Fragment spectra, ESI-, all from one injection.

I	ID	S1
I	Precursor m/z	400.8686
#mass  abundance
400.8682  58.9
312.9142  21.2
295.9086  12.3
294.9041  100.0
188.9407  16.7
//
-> Reads as inorganic or metal-containing ion. Retention 728 s.

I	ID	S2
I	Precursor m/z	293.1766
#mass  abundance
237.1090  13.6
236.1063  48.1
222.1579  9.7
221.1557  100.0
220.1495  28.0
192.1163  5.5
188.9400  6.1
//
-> Tentatively CC(C)(C)C1=CC(O)(CCC(=O)O)C=C(C(C)(C)C)C1=O or a related isomer (C17H26O4, [M-H]-). Retention 823 s.
Possible structures for C17H26O4 [M-H]- (probability): CC(C)(C)C1=CC(O)(CCC(=O)O)C=C(C(C)(C)C)C1=O 34%; 2-(3,5-ditert-butyl-4-hydroxyphenoxy)propanoic acid, CC(Oc1cc(C(C)(C)C)c(O)c(C(C)(C)C)c1)C(=O)O 10%; something else 56%
Peak assignments: 221.1557 C14H21O2- (loss of C3H4O2); 236.1063 C13H16O4-•

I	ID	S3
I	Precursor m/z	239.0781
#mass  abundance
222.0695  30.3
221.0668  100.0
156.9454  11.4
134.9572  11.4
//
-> C8H15O8-; most likely C8H16O8 as [M-H]-. No structure assigned. This scan alone may not settle the call. Retention 820 s.
Peak assignments: 221.0668 C8H13O7- (loss of H2O)

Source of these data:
Organism: Asparagopsis taxiformis
Mass spectrometer: Bruker timsTOF
Material: gametophyte thalli
Extract: crude extract
Time: Winter
Sampling year: 2023
This injection: sample source: sample
Project: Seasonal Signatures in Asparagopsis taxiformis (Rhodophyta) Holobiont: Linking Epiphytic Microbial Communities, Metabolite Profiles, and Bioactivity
